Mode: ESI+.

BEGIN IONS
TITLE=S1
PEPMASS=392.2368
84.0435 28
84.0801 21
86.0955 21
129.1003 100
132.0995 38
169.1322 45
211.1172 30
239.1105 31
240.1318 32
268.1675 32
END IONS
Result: By mass alone: 86.0955 C5H12N+, 84.0801 C5H10N+. Possible markers: 86.0955 (leucine or isoleucine immonium), 84.0801 (lysine or pipecolate immonium). Retention time: 2.7 min.

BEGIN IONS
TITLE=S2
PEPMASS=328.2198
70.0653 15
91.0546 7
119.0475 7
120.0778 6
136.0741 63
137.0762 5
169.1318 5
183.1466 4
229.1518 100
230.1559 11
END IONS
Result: Ion C16H30N3O4+, likely [M+H]+ of C16H29N3O4; structure open. Much of the strong signal is not assigned to this ion. Retention time: 2.7 min.

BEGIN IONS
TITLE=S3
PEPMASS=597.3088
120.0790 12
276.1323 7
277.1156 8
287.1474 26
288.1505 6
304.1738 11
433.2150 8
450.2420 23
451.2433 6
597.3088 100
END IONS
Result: Unassigned. Retention time: 2.7 min.

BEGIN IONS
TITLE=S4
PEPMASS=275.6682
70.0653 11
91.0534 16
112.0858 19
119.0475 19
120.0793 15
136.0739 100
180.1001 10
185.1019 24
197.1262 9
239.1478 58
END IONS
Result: By mass alone: 70.0653 C4H8N+. Retention time: 2.8 min.

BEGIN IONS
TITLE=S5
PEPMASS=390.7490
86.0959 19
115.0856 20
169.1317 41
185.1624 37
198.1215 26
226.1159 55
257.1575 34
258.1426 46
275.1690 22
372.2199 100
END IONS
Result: By mass alone: 115.0856 C5H11N2O+, 86.0959 C5H12N+. Possible markers: 86.0959 (leucine or isoleucine immonium). Retention time: 2.8 min.

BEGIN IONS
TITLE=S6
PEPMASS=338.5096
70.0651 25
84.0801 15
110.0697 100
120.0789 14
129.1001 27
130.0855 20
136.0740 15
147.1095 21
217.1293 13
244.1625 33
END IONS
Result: By mass alone: 84.0801 C5H10N+, 70.0651 C4H8N+. Possible markers: 70.0651 (proline immonium). Retention time: 2.8 min.

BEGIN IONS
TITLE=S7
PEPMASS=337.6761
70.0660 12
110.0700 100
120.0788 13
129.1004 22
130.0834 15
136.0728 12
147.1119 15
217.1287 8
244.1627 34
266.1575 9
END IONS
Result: By mass alone: 70.0660 C4H8N+. Retention time: 2.8 min.

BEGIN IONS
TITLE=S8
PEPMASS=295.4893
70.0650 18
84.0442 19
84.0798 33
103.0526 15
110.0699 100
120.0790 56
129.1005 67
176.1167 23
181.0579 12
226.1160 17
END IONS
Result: By mass alone: 84.0798 C5H10N+, 84.0442 C4H6NO+, 70.0650 C4H8N+. Possible markers: 84.0798 (lysine or pipecolate immonium), 84.0442 (glutamate or glutamine fragment), 70.0650 (proline immonium). Retention time: 2.8 min.

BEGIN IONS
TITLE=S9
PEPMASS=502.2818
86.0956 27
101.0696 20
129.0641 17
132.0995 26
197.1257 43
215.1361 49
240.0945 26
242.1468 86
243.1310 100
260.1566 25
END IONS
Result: By mass alone: 101.0696 C4H9N2O+, 86.0956 C5H12N+. Possible markers: 86.0956 (leucine or isoleucine immonium). Retention time: 2.8 min.

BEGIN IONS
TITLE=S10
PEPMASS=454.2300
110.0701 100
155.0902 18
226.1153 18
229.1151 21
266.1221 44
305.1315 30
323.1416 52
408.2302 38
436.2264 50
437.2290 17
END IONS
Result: Unknown. Retention time: 2.8 min.

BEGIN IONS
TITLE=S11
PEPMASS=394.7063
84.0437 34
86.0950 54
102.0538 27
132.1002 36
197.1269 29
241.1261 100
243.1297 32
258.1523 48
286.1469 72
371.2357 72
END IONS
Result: By mass alone: 102.0538 C4H8NO2+, 86.0950 C5H12N+, 84.0437 C4H6NO+. Possible markers: 86.0950 (leucine or isoleucine immonium), 84.0437 (glutamate or glutamine fragment). Retention time: 2.9 min.

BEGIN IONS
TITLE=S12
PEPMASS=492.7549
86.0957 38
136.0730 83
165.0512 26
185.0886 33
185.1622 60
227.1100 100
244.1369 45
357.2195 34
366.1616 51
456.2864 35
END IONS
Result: By mass alone: 86.0957 C5H12N+. Possible markers: 86.0957 (leucine or isoleucine immonium). Retention time: 3.0 min.

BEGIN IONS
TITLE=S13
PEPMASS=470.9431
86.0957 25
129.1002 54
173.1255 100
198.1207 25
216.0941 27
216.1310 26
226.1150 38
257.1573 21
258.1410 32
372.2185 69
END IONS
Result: By mass alone: 86.0957 C5H12N+. Possible markers: 86.0957 (leucine or isoleucine immonium). Retention time: 3.0 min.

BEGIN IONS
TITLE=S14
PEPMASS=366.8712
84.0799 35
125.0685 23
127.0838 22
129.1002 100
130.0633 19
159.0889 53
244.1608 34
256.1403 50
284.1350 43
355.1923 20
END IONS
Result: By mass alone: 84.0799 C5H10N+. Possible markers: 84.0799 (lysine or pipecolate immonium). Retention time: 3.0 min.

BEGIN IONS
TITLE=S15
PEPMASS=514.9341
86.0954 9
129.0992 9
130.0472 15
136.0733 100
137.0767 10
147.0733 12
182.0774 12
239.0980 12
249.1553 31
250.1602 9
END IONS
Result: By mass alone: 86.0954 C5H12N+. Retention time: 3.0 min.

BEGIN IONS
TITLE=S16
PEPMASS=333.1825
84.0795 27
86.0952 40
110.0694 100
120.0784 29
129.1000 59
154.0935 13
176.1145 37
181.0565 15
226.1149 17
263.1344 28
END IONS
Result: By mass alone: 86.0952 C5H12N+, 84.0795 C5H10N+. Possible markers: 86.0952 (leucine or isoleucine immonium), 84.0795 (lysine or pipecolate immonium). Retention time: 3.1 min.

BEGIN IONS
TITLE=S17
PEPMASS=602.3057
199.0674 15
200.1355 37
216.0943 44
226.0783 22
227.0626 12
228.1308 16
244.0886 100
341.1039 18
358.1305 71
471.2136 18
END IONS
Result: No annotation. Retention time: 3.1 min.

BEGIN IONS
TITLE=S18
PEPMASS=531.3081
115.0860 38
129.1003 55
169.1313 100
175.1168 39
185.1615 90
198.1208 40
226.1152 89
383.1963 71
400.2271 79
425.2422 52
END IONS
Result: By mass alone: 115.0860 C5H11N2O+. Retention time: 3.2 min.

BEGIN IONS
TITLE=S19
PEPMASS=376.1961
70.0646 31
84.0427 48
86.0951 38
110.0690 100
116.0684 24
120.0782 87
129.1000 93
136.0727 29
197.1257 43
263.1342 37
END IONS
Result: By mass alone: 86.0951 C5H12N+, 70.0646 C4H8N+. Possible markers: 86.0951 (leucine or isoleucine immonium), 70.0646 (proline immonium). Retention time: 3.2 min.

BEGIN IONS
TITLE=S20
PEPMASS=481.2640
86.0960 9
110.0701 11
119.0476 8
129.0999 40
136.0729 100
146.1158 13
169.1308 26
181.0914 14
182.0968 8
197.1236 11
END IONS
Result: By mass alone: 86.0960 C5H12N+. Retention time: 3.2 min.

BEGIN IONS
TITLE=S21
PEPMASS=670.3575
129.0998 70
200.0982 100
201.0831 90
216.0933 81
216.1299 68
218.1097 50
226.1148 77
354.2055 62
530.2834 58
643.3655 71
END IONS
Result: Unassigned. Retention time: 3.4 min.

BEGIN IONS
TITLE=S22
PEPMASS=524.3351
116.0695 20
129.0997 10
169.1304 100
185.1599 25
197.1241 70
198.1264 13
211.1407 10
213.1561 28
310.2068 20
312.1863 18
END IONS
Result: By mass alone: 116.0695 C5H10NO2+. Retention time: 3.4 min.

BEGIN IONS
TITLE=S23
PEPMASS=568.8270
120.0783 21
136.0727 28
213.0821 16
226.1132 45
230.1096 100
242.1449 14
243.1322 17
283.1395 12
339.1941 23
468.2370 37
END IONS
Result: Unassigned. Retention time: 3.4 min.

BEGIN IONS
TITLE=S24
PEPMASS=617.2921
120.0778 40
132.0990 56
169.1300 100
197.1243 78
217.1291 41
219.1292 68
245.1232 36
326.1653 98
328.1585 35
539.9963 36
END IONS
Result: Ion formula probably C29H41N6O9+. The call may need more than this one scan. Confidence 0.55. Retention time: 3.5 min.
Annotated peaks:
197.1243 = C5H17N4O4+
217.1291 = C8H17N4O3+
245.1232 = C9H17N4O4+

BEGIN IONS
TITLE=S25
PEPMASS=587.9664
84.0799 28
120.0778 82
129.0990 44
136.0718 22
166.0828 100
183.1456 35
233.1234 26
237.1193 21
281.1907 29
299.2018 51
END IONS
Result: By mass alone: 84.0799 C5H10N+. Possible markers: 84.0799 (lysine or pipecolate immonium). Retention time: 3.5 min.

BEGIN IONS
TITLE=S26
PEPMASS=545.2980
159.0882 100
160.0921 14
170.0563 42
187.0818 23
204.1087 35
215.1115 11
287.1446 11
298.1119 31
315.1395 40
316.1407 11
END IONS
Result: Ion formula probably C28H41N4O7+. Another ion of the same compound would help confirm this. Confidence 0.73. Retention time: 3.7 min.
Annotated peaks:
159.0882 = C5H11N4O2+
170.0563 = C6H8N3O3+
187.0818 = C6H11N4O3+
287.1446 = C21H19O+
315.1395 = C13H21N3O6+•

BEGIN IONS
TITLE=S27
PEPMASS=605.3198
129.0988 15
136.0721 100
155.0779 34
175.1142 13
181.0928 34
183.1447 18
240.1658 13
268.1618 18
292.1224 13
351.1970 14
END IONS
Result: No confident match or formula. Retention time: 3.7 min.

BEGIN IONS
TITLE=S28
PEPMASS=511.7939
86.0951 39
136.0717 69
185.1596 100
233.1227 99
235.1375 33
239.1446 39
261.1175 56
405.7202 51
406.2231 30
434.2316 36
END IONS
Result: By mass alone: 86.0951 C5H12N+. Possible markers: 86.0951 (leucine or isoleucine immonium). Retention time: 3.8 min.

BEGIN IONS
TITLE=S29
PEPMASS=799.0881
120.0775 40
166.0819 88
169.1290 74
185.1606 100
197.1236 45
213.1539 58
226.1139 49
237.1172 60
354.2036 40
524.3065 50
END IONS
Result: No annotation. Retention time: 3.8 min.

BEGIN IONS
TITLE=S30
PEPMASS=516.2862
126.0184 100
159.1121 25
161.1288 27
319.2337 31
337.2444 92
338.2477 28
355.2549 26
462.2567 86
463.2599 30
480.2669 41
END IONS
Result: By mass alone: 126.0184 C5H4NO3+. Retention time: 4.0 min.

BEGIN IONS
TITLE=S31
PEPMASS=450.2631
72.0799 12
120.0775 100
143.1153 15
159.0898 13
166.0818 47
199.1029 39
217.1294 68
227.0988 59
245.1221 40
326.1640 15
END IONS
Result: By mass alone: 72.0799 C4H10N+. Retention time: 4.2 min.

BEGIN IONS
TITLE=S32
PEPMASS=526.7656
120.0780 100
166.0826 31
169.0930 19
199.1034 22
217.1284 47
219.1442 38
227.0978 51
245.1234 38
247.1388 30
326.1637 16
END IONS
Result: No confident match or formula. Retention time: 4.5 min.

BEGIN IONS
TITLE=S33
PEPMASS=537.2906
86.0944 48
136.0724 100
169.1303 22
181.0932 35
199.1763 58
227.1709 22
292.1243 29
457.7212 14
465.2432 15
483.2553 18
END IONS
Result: Mass differences fit 3 H2O to 483.2553. Retention time: 4.7 min.

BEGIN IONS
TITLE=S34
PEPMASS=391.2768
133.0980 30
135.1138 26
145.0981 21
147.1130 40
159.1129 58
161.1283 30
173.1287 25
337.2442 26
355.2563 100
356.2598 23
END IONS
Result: Mass differences fit 2 H2O to 355.2563, 3 H2O to 337.2442. Retention time: 4.8 min.

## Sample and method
Sample origin: Mus musculus
Acquired on: impact
This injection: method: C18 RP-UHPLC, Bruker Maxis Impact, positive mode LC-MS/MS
